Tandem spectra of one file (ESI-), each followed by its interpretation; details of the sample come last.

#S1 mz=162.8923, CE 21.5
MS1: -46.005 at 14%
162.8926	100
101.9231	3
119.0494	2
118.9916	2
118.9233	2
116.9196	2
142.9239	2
Likely inorganic or metal-containing ion. A better scan would help confirm this. Confidence 0.78. tR 28.7 min.

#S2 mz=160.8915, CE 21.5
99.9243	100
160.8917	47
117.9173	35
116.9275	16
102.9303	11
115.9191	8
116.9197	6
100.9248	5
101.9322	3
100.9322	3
Likely inorganic or metal-containing ion. Confidence 0.80. The spectrum may be mixed. tR 28.7 min.

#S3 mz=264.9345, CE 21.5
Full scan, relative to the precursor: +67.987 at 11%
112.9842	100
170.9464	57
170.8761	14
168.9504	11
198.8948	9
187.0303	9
Likely inorganic or metal-containing ion. Confidence 0.80. tR 28.7 min.

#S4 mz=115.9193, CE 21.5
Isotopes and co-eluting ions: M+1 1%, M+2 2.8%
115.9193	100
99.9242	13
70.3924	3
Likely inorganic or metal-containing ion. A better scan would help confirm this. Confidence 0.78. tR 28.7 min.

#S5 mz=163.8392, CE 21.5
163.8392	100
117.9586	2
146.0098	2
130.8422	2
Likely inorganic or metal-containing ion. A better scan would help confirm this. Confidence 0.78. tR 28.8 min.

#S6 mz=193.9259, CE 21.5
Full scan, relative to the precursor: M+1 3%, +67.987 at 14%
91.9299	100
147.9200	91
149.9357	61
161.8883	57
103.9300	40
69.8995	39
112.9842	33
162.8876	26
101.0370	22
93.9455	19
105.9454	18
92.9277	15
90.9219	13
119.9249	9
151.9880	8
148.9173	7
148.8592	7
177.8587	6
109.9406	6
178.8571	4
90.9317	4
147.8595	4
Likely inorganic or metal-containing ion. Confidence 0.80. tR 28.8 min.

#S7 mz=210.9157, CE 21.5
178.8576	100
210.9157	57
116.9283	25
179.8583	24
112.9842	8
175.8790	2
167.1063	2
Likely inorganic or metal-containing ion. Confidence 0.80. The spectrum may be mixed. tR 28.8 min.

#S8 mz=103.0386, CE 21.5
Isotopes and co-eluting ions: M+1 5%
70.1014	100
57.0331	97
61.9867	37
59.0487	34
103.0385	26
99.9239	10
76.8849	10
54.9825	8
Mass differences fit CO2 to 59.0487, CH2O2 to 57.0331. tR 28.8 min.

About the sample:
Sample origin: Solanum lycopersicum
Mass spectrometer: Thermo Q Exactive Plus Orbitrap
Study design: Lipidome of tomato roots under hypoxia (48 h waterlogging) compared with control plants, analysed by reversed-phase LC-MS/MS. Nine biological replicates per condition, each injected as technical replicates in two polarity runs.
Extract: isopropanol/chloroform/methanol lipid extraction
Treatment: control (no waterlogging)
Strain: Moneymaker
Material: roots
Method: C30 reversed phase, negative mode
Study: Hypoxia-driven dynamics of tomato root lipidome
